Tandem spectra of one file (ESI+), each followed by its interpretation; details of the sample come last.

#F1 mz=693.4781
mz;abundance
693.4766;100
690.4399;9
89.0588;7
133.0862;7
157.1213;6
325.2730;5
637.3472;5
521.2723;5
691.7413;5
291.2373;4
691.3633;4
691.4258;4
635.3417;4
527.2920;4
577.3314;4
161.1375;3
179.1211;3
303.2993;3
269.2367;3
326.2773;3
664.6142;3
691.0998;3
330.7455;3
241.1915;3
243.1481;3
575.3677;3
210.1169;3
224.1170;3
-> Ion formula probably C36H69O12+. This scan alone may not settle the call. RT = 6.5 min

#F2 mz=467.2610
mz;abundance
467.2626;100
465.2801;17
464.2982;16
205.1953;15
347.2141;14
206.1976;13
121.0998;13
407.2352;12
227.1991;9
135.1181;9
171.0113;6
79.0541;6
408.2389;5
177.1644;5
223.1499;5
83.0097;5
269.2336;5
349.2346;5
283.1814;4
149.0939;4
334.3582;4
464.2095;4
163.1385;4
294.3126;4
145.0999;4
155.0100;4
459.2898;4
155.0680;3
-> Ion formula probably C25H39O8+. This scan alone may not settle the call. RT = 6.5 min

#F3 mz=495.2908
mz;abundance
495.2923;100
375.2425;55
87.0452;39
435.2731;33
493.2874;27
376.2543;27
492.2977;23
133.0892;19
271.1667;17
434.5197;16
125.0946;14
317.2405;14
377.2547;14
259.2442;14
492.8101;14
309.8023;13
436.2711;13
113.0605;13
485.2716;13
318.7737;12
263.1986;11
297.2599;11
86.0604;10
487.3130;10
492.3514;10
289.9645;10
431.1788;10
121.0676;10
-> Ion formula probably C25H44NaO8+. This scan alone may not settle the call. Much of the strong signal is not assigned to this ion. RT = 6.6 min

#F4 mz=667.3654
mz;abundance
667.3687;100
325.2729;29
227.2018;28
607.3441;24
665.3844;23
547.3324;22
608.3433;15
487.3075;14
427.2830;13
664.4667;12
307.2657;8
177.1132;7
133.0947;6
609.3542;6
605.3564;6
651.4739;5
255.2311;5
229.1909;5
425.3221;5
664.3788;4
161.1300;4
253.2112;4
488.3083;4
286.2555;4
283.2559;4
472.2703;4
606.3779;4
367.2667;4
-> Neutral losses: C2H4O2 to 607.3441. RT = 6.7 min

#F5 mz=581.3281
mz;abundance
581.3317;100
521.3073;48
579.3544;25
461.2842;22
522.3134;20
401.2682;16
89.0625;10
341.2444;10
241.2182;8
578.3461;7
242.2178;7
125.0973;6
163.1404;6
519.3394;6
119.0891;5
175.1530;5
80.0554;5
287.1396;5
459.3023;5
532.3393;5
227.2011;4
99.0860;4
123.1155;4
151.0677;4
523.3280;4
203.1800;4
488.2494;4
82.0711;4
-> Ion formula probably C31H49O10+. This scan alone may not settle the call. RT = 6.6 min

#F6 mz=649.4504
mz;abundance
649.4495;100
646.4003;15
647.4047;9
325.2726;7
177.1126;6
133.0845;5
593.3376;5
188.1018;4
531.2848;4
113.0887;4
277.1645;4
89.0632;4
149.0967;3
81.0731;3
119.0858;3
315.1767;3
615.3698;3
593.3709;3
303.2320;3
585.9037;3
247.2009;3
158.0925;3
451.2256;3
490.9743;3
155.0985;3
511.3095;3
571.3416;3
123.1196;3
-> Ion formula probably C32H66NaO11+. This scan alone may not settle the call. RT = 6.6 min

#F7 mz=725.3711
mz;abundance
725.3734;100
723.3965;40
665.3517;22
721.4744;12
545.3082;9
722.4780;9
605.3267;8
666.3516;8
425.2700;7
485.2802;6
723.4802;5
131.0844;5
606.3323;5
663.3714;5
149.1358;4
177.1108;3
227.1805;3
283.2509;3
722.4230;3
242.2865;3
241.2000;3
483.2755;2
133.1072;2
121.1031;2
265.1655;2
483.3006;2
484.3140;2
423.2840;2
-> Ion formula probably C35H58NaO14+. This scan alone may not settle the call. RT = 6.6 min

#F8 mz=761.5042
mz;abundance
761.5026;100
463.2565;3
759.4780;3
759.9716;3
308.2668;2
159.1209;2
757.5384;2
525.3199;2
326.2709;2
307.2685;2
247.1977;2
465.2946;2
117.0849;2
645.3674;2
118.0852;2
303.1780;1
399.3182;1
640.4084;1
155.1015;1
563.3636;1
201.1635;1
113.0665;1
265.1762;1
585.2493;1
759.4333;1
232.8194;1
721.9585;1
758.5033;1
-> Ion formula probably C40H73O13+. This scan alone may not settle the call. RT = 6.7 min

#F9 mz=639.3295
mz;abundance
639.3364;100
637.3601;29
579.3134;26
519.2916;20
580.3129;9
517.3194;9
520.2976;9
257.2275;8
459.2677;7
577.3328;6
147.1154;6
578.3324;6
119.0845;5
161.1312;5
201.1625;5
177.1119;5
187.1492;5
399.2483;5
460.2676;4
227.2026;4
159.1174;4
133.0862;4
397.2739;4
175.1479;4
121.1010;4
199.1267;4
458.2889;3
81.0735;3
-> Neutral losses: C6H12O6 to 459.2677. Small ions: 159.1174 C12H15+, 121.1010 C9H13+, 119.0845 C9H11+. RT = 6.5 min

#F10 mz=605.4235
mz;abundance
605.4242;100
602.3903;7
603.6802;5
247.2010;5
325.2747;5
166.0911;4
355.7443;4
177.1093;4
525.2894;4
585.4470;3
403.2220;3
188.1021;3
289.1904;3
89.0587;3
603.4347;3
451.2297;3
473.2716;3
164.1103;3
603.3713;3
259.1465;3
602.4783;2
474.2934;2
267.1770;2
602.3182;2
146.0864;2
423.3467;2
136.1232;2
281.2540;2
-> Ion formula probably C30H62NaO10+. This scan alone may not settle the call. RT = 6.6 min

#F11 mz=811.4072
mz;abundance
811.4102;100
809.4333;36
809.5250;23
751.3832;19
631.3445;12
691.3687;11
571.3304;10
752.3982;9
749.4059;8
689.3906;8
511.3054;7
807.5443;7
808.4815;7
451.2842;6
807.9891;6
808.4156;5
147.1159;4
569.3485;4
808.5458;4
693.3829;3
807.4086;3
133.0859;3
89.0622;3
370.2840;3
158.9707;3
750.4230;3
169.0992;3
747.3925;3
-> Ion formula probably C39H64NaO16+. This scan alone may not settle the call. RT = 6.5 min

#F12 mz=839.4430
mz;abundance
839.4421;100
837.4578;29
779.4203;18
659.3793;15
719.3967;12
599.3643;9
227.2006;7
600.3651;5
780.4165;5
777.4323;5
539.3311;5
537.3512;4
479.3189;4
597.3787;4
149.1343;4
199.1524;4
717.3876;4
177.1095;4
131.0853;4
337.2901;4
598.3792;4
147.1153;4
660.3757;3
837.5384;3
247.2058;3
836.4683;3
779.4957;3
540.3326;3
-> Ion formula probably C41H68NaO16+. This scan alone may not settle the call. (p = 0.78). RT = 6.7 min.
Peaks: m/z 839.4421 C41H68NaO16+ precursor; m/z 717.3876 C39H57O12+; m/z 659.3793 C35H56NaO10+; m/z 600.3651 C33H53NaO8+•; m/z 599.3643 C28H55O13+; m/z 598.3792 C34H55NaO7+•; m/z 597.3787 C34H54NaO7+; m/z 539.3311 C31H48NaO6+; m/z 537.3512 C32H50NaO5+; m/z 479.3189 C24H47O9+; m/z 337.2901 C25H37+; m/z 247.2058 C17H27O+; m/z 227.2006 C14H27O2+; m/z 131.0853 C10H11+

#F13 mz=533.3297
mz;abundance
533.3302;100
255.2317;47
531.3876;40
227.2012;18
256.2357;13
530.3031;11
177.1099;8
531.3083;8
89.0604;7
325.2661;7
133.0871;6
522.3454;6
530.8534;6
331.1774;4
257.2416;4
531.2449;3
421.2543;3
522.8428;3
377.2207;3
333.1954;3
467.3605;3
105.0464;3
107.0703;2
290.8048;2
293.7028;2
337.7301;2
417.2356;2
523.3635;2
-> Small ions: 107.0703 C4H11O3+, 89.0604 C4H9O2+. RT = 6.7 min

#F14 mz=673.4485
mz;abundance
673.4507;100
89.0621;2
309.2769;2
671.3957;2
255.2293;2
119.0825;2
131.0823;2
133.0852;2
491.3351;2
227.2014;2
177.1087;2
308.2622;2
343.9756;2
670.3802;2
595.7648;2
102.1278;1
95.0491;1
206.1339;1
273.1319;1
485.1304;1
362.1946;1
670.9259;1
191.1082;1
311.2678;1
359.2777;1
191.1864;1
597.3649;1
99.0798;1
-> Ion formula probably C36H65O11+. This scan alone may not settle the call. RT = 6.7 min

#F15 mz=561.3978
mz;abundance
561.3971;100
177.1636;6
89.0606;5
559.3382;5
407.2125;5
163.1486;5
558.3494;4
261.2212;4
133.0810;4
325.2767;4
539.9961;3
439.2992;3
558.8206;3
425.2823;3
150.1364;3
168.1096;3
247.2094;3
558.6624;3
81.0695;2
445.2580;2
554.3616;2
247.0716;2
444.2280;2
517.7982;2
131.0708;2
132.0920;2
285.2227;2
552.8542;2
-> Ion formula probably C28H58NaO9+. This scan alone may not settle the call. RT = 6.6 min

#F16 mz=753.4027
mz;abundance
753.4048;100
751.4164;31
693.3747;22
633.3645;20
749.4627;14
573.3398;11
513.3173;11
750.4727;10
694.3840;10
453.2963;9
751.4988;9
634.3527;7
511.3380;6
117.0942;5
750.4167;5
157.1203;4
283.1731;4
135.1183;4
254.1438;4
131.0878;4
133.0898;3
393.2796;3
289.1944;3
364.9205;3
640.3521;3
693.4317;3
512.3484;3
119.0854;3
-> Neutral losses: C6H12O6 to 573.3398. Small ions: 119.0854 C9H11+. RT = 6.7 min

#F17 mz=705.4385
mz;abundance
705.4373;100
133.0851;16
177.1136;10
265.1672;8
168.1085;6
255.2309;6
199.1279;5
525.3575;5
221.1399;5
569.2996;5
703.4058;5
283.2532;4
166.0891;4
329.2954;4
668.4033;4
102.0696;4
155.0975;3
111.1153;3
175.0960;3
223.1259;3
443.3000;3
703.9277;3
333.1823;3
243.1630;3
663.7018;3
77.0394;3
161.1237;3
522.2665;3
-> Ion formula probably C34H66NaO13+. This scan alone may not settle the call. RT = 6.7 min

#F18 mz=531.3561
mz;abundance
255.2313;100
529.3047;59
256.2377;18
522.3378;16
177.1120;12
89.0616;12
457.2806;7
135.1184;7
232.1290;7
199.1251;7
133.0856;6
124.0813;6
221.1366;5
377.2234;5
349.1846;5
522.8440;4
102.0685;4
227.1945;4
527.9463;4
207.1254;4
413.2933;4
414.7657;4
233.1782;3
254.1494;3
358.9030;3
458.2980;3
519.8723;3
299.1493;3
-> Ion formula probably C28H51O9+. This scan alone may not settle the call. (p = 0.72). RT = 6.7 min.
Structure candidates for C28H50O9 [M+H]+, most likely first: CCCCCCC=CCC(CC(=O)OC(CCCCCCC)CC(=O)O)OC1OC(C)C(O)C(O)C1O 20%; CCCCCCC=CCC(CC(=O)O)OC(=O)CC(CCCCCCC)OC1OC(C)C(O)C(O)C1O (in silico) 3%; not listed 77%
Peaks: m/z 457.2806 C24H41O8+ loss of C4H10O; m/z 349.1846 C16H29O8+; m/z 255.2313 C16H31O2+; m/z 221.1366 C10H21O5+

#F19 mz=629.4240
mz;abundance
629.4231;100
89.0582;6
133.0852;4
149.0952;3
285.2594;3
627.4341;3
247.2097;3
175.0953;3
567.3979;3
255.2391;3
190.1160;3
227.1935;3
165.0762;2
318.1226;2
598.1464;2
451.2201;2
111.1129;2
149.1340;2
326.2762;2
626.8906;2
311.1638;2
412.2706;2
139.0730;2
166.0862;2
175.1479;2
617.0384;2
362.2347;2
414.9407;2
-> Ion formula probably C34H61O10+. This scan alone may not settle the call. RT = 6.7 min

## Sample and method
Organism: Homo sapiens
Acquired on: maXis impact HD
Preparation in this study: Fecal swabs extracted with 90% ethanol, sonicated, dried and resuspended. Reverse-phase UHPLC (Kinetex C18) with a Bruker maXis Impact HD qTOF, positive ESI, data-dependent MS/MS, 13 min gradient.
Material: stool (fecal swab)
Extract: 90% ethanol-water
Method: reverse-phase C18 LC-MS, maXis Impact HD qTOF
Title: American Gut Phase 1 - Metabolomics
